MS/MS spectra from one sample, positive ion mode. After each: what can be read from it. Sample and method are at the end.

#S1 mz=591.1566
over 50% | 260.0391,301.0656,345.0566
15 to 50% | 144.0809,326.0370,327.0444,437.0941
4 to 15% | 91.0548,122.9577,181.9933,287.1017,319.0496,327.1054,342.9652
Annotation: By mass alone: 144.0809 C10H10N+, 91.0548 C7H7+. Formula: undetermined. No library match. Elutes at 94 s.

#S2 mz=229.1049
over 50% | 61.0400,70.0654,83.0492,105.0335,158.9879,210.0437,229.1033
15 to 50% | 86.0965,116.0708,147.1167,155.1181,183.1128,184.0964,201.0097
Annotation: By mass alone: 155.1181 C8H15N2O+, 86.0965 C5H12N+, 70.0654 C4H8N+. Commonly read as 86.0965 (leucine or isoleucine immonium), 70.0654 (proline immonium), though other structures fit. Formula: undetermined. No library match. Elutes at 80 s.

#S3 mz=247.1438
over 50% | 85.0285 [C4H5O2+],188.0706 [C11H10NO2+ (*C(Cc1c[nH]c2ccccc12)C(=O)O)]
15 to 50% | 60.0812 [C3H10N+ protonated trimethylamine],122.0269,146.0600 [C9H8NO+],187.0976
4 to 15% | 61.0400,86.0318,86.0965 [C5H12N+],87.0325,91.0542 [C7H7+],144.0807 [C10H10N+],163.0026,164.0376
Annotation: Likely Hypaphorine, C[N+](C)(C)C(Cc1c[nH]c2ccccc12)C(=O)O (C14H19N2O2, [M]+). (p = 0.85). Elutes at 73 s.
Chance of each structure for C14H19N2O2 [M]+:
Hypaphorine, C[N+](C)(C)C(Cc1c[nH]c2ccccc12)C(=O)O, p=0.85
none of these, p=0.15

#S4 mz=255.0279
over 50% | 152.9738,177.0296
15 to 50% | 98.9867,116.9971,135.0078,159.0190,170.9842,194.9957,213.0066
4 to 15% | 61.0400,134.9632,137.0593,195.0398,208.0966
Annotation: Formula candidates: C9H8ClN4O3+, score 0.16. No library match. Elutes at 104 s.

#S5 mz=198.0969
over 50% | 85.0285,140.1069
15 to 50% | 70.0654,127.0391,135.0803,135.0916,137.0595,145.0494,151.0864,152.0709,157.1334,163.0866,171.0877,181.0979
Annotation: Ion formula C6H16NO6+; adduct and structure open. Elutes at 73 s.

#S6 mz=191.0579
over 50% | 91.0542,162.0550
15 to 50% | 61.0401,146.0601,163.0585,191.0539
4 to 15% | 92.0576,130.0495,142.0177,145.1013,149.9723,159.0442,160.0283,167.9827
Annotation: Formula: undetermined. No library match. Elutes at 94 s.

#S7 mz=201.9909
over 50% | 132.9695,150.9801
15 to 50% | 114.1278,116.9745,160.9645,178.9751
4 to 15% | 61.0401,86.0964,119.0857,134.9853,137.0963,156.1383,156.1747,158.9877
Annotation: Reads as inorganic or metal-containing ion. (p = 0.80). Elutes at 116 s.

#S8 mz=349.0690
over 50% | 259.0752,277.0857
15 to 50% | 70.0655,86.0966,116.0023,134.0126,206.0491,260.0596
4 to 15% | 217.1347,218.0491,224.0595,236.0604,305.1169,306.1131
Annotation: By mass alone: 86.0966 C5H12N+, 70.0655 C4H8N+. Commonly read as 86.0966 (leucine or isoleucine immonium), 70.0655 (proline immonium), though other structures fit. Formula: undetermined. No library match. Elutes at 102 s.

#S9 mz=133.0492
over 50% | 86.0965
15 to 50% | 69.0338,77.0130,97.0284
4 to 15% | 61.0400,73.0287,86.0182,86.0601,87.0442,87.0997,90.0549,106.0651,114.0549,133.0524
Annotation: Mass differences fit 2 H2O to 97.0284, C2H4O2 to 73.0287, CH2O2 + H2O to 69.0338. By mass alone: 87.0442 C4H7O2+, 73.0287 C3H5O2+, 69.0338 C4H5O+. Formula: undetermined. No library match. Elutes at 109 s.

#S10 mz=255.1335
over 50% | 84.0809 [C5H10N+],109.0649 [C7H9O+],130.0500 [C5H8NO3+],177.0295,192.1019 [C11H14NO2+ (loss of CH5NO2)]
15 to 50% | 76.0396 [C2H6NO2+],81.0700 [C6H9+],84.0445 [C4H6NO+],126.0912 [C7H12NO+],129.0658 [C5H9N2O2+],131.0467,152.9735,166.0324,255.1363 [C12H19N2O4+ (precursor)]
Annotation: Ion C12H19N2O4+, likely [M+H]+ of C12H18N2O4; structure open. Likely class: Carboxylic acids and derivatives. (p = 0.77). Elutes at 114 s.
Chance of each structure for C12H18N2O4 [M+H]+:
CCC=CC=CC(=O)NC(CCC(N)=O)C(=O)O (in silico), p=0.12
none of these, p=0.88

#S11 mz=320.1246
over 50% | 86.0965 [C5H12N+],120.0808 [C8H10N+],127.0502 [C5H7N2O2+],274.1185 [C14H16N3O3+ (loss of CH2O2)]
15 to 50% | 61.0401,99.0552 [C4H7N2O+],188.0706 [C11H10NO2+]
4 to 15% | 70.0289 [C3H4NO+],93.0698 [C7H9+],132.9696,155.0450 [C6H7N2O3+],159.0916 [C10H11N2+],217.0396,231.1029
Annotation: Ion C15H18N3O5+, likely [M+H]+ of C15H17N3O5; structure open. (p = 0.86). Elutes at 107 s.

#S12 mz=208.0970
over 50% | 70.0654 [C4H8N+],168.9462
15 to 50% | 86.0601 [C4H8NO+],98.0600 [C5H8NO+],114.0549 [C5H8NO2+ (loss of C6H6O)],122.0600 [C7H8NO+ (loss of C4H6O2)],150.9356,164.0703 [C9H10NO2+ (loss of C2H4O)]
4 to 15% | 131.0470,147.0916,148.9880,158.9879,164.0824 [C10H12O2+•],192.0652 [C10H10NO3+ (loss of CH4)]
Annotation: Best ion formula, uncertain: C11H14NO3+. (p = 0.78). Elutes at 117 s.

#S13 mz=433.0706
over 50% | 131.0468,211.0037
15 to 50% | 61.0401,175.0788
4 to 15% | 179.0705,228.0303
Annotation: Formula candidates: C14H22N2NaO8S2+, score 0.09. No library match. Elutes at 108 s.

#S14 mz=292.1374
over 50% | 130.0863 [C6H12NO2+]
15 to 50% | 61.0399,84.0810 [C5H10N+],85.0285 [C4H5O2+],122.0268,130.0496 [C5H8NO3+],137.0600 [C8H9O2+]
4 to 15% | 111.0804 [C7H11O+],113.0597 [C6H9O2+],114.0665,135.0813 [C9H11O+],153.0906 [C9H13O2+],164.0381,189.0540 [C11H9O3+]
Annotation: Best ion formula, uncertain: C12H22NO7+. (p = 0.77). Elutes at 74 s.

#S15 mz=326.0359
over 50% | 85.0285 [C4H5O2+],150.0550 [C8H8NO2+],261.0314 [C10H7N5O2S+•],308.0264 [C11H10N5O2S2+ (loss of H2O)],326.0371 [C11H12N5O3S2+ (precursor)]
15 to 50% | 118.0651 [C8H8N+],137.0594 [C8H9O2+],233.0366 [C9H7N5OS+•],246.0440 [C10H8N5OS+ (loss of CH4O2S)],260.0231 [C10H6N5O2S+ (loss of CH6OS)]
4 to 15% | 60.0812,232.0291 [C9H6N5OS+ (loss of C2H6O2S)],279.9947 [C9H6N5O2S2+ (loss of C2H6O)],295.0175
Annotation: Likely Urothion, CSc1c(C(O)CO)sc2nc3nc(N)[nH]c(=O)c3nc12 (C11H11N5O3S2, [M+H]+). (p = 0.76). Elutes at 84 s.
Chance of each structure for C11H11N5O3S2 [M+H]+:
Urothion, CSc1c(C(O)CO)sc2nc3nc(N)[nH]c(=O)c3nc12, p=0.76
none of these, p=0.24

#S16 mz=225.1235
over 50% | 151.0392 [C8H7O3+ (loss of C3H10N2)]
15 to 50% | 61.0401,105.0336 [C7H5O+],114.0660,151.0504 [C7H7N2O2+ (loss of C4H10O)],178.0974,207.0766,225.1251 [C11H17N2O3+ (precursor)]
4 to 15% | 86.0600 [C4H8NO+],119.0857 [C9H11+],150.0550 [C8H8NO2+ (loss of C3H9NO)],161.0959,165.0905 [C10H13O2+ (loss of CH4N2O)],197.0911 [C9H13N2O3+ (loss of C2H4)]
Annotation: Best ion formula, uncertain: C11H17N2O3+. (p = 0.78). Elutes at 76 s.
Chance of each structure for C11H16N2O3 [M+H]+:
Butalbital, C=CCC1(CC(C)C)C(=O)NC(=O)NC1=O, p=0.22
Vinbarbital, CCC=C(C)C1(CC)C(=O)NC(=O)NC1=O, p=0.18
Talbutal, C=CCC1(C(C)CC)C(=O)NC(=O)NC1=O, p=0.04
5-Allyl-5-butylbarbituric acid, C=CCC1(CCCC)C(=O)NC(=O)NC1=O, p=0.04
none of these, p=0.52

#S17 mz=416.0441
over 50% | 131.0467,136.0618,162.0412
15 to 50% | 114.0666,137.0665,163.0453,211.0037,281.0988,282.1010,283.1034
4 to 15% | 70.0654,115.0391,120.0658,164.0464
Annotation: By mass alone: 162.0412 C6H4N5O+, 136.0618 C5H6N5+, 120.0658 C4H10NO3+, 115.0391 C5H7O3+, 70.0654 C4H8N+. Commonly read as 136.0618 (protonated adenine), though other structures fit. Formula: undetermined. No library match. Elutes at 116 s.

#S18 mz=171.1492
over 50% | 100.0757 [C5H10NO+ (loss of C4H9N)],171.1493 [C9H19N2O+ (precursor)]
15 to 50% | 55.0547 [C4H7+],69.0701 [C5H9+],72.0447 [C3H6NO+ (loss of C6H13N)],83.0858 [C6H11+ (loss of C3H8N2O)],89.0710 [C3H9N2O+ (loss of C6H10)],95.0128,97.0649 [C6H9O+ (loss of C3H10N2)],107.0855 [C8H11+ (loss of CH8N2O)],111.0441,126.0913 [C7H12NO+ (loss of C2H7N)],148.9770,154.0859
Annotation: Ion C9H19N2O+, likely [M+H]+ of C9H18N2O; structure open. (p = 0.87). Elutes at 115 s.

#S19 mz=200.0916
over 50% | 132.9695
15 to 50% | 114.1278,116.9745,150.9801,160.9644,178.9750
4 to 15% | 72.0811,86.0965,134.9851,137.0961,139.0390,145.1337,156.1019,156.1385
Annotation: Best ion formula, uncertain: C9H14NO4+. Another ion of the same compound would help confirm this. Some main peaks are unassigned, so the spectrum may be mixed. Elutes at 74 s.

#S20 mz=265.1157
over 50% | 265.1161 [C11H18N2NaO4+ (precursor)]
15 to 50% | 61.0401,120.0809 [C8H10N+],130.0500 [C5H8NO3+],152.0321 [C5H7NNaO3+],163.0028,169.0584 [C5H10N2NaO3+ (loss of C6H8O)],198.0507,248.0895 [C11H15NNaO4+ (loss of NH3)]
4 to 15% | 84.0444 [C4H6NO+],105.0338 [C7H5O+],136.0756 [C8H10NO+],144.9921,151.0480 [C5H8N2NaO2+]
Annotation: Ion C11H18N2NaO4+, likely [M+Na]+ of C11H18N2O4; structure open. (p = 0.76). Elutes at 83 s.

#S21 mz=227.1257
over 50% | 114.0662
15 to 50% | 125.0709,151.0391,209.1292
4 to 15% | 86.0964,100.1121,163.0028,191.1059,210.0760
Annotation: The ion at 114.0662 would be the monomer if this is a proton-bound dimer. By mass alone: 114.0662 C4H8N3O+, 86.0964 C5H12N+. Formula: undetermined. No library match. Elutes at 75 s.

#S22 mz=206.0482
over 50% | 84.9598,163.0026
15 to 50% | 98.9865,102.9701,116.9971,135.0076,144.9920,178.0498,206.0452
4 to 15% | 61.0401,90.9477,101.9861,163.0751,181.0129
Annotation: Best ion formula, uncertain: C7H12NO4S+. Another ion of the same compound would help confirm this. Some main peaks are unassigned, so the spectrum may be mixed. Elutes at 114 s.

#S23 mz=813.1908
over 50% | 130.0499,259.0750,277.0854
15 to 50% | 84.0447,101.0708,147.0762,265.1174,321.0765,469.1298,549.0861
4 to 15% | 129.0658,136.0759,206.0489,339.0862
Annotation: By mass alone: 147.0762 C5H11N2O3+, 136.0759 C8H10NO+, 130.0499 C5H8NO3+, 129.0658 C5H9N2O2+, 101.0708 C4H9N2O+, 84.0447 C4H6NO+. Commonly read as 84.0447 (glutamate or glutamine fragment), though other structures fit. Formula: undetermined. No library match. Elutes at 93 s.

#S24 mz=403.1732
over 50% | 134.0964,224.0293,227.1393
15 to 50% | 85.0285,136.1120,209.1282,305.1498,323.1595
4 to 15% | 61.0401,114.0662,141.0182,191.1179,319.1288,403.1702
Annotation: By mass alone: 136.1120 C9H14N+, 134.0964 C9H12N+, 114.0662 C4H8N3O+, 85.0285 C4H5O2+. Formula: undetermined. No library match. Elutes at 75 s.

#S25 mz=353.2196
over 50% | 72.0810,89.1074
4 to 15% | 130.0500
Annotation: By mass alone: 130.0500 C5H8NO3+, 89.1074 C4H13N2+, 72.0810 C4H10N+. Formula: undetermined. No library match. Elutes at 95 s.

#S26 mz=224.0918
over 50% | 61.0401,91.0543 [C7H7+],106.0499 [C3H8NO3+]
15 to 50% | 60.0449 [C2H6NO+],88.0394 [C3H6NO2+]
4 to 15% | 114.0663,114.0917,121.0644 [C8H9O+],163.0029,178.0987,206.0814 [C11H12NO3+ (loss of H2O)]
Annotation: [M+H]+ of C11H13NO4; best candidate, uncertain: phenylacetylserine, O=C(Cc1ccccc1)NC(CO)C(=O)O. Likely class: Carboxylic acids and derivatives. (p = 0.57). Elutes at 89 s.
Chance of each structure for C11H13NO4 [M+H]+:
phenylacetylserine, O=C(Cc1ccccc1)NC(CO)C(=O)O, p=0.57
none of these, p=0.43

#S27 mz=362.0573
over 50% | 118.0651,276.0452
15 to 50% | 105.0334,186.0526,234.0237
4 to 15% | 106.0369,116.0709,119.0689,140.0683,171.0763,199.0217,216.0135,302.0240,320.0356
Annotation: By mass alone: 118.0651 C8H8N+, 116.0709 C5H10NO2+. Formula: undetermined. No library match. Elutes at 83 s.

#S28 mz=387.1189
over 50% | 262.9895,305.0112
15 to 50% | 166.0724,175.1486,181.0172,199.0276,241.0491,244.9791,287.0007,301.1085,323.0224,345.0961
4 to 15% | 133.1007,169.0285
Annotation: By mass alone: 166.0724 C6H8N5O+, 133.1007 C10H13+. Formula: undetermined. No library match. Elutes at 118 s.

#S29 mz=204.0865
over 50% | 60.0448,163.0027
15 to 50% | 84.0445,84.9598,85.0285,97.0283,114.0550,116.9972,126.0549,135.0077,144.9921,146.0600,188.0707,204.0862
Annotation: Best ion formula, uncertain: C8H14NO5+. Elutes at 80 s.

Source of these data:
Sample origin: Homo sapiens
Instrument: Q Exactive
Study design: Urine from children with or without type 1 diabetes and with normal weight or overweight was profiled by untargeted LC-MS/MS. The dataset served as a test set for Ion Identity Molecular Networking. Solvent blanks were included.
Run details: material: urine; method: C18 RP-UHPLC, positive mode, Q Exactive
Data set: IIN - Seed Urine Data
